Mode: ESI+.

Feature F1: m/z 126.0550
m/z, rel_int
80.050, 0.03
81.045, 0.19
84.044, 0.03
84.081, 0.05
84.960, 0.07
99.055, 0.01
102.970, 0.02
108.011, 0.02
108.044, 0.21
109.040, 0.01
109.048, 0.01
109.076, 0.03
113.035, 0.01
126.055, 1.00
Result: Ion formula C6H8NO2+; adduct and structure open. Possibly formed in the source. Elutes at 0.3 min.

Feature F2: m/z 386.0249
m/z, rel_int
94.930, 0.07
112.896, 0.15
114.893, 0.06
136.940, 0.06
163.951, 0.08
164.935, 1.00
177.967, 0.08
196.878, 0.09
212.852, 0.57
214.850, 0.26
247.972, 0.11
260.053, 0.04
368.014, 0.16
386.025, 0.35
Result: Reads as inorganic or metal-containing ion. (p = 0.80). Elutes at 0.3 min.

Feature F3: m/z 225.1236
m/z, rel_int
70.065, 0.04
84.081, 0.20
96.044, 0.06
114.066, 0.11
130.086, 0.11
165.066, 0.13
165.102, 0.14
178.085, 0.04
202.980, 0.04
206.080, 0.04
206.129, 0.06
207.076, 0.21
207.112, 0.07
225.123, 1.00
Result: Tentative composition C11H17N2O3+. Class: Carboxylic acids and derivatives. (p = 0.86). Elutes at 0.3 min.
Assigned peaks: 225.123 = precursor | 207.112 = C11H15N2O2+ (loss of H2O) | 178.085 = C10H12NO2+ (loss of CH5NO) | 165.102 = C9H13N2O+ (loss of C2H4O2) | 165.066 = C8H9N2O2+ (loss of C3H8O) | 130.086 = C6H12NO2+ (loss of C5H5NO) | 96.044 = C5H6NO+ (loss of C6H11NO2) | 84.081 = C5H10N+ (loss of C6H7NO3) | 70.065 = C4H8N+ (loss of C7H9NO3)

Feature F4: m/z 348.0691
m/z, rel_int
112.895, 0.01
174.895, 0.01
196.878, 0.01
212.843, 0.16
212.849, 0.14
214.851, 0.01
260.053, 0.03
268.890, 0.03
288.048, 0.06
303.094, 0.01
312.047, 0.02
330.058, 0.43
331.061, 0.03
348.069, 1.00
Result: Tentative composition C10H15N5O7P+. This scan alone may not settle the call. Elutes at 0.3 min.

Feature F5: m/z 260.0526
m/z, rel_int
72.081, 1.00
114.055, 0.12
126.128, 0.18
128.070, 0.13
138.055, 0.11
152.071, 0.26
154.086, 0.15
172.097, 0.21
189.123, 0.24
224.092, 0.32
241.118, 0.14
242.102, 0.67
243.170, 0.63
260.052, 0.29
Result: Ion formula C6H15NO8P+; adduct and structure open. This scan alone may not settle the call. Much of the strong signal is not assigned to this ion. Elutes at 0.3 min.

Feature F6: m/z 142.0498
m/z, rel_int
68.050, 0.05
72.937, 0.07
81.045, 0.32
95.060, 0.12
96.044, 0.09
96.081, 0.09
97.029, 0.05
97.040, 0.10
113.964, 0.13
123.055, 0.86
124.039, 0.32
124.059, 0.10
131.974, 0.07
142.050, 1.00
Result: Ion C6H8NO3+, likely [M+H]+ of C6H7NO3; structure open. Elutes at 0.3 min.

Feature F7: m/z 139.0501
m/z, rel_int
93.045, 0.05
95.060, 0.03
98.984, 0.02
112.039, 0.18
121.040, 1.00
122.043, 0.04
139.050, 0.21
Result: [M+H]+ of C6H6N2O2, probably Urocanic acid, O=C(O)C=Cc1cnc[nH]1. Class: Azoles. (p = 0.88). Elutes at 0.4 min.
Ranked candidates for C6H6N2O2 [M+H]+: Urocanic acid, O=C(O)C=Cc1cnc[nH]1: 88% | none of these: 12%
Assigned peaks: 139.050 = precursor | 121.040 = C6H5N2O+ (loss of H2O) | 112.039 = C5H6NO2+ (loss of HCN) | 93.045 = C5H5N2+ (loss of CH2O2)

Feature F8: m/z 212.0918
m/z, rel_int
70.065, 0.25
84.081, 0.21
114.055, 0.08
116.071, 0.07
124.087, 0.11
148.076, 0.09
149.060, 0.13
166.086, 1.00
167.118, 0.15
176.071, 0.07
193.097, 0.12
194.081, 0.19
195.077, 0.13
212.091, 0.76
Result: Ion C10H14NO4+, likely [M+H]+ of C10H13NO4; structure open. Class: Carboxylic acids and derivatives. (p = 0.76). Elutes at 0.4 min.
Assigned peaks: 212.091 = precursor | 194.081 = C10H12NO3+ (loss of H2O) | 176.071 = C10H10NO2+ (loss of 2 H2O) | 166.086 = C9H12NO2+ (loss of CH2O2) | 149.060 = C9H9O2+ (loss of CH5NO2) | 148.076 = C9H10NO+ (loss of CH2O2 + H2O) | 116.071 = C5H10NO2+ (loss of C5H4O2) | 114.055 = C5H8NO2+ (loss of C5H6O2) | 84.081 = C5H10N+ (loss of C5H4O4) | 70.065 = C4H8N+ (loss of C6H6O4)

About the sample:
Organism or sample type: Homo sapiens
Acquired on: Q Exactive
Time: 16:00 h
Extract: 80% methanol
Material: saliva
Title: SEED - Saliva Dataset
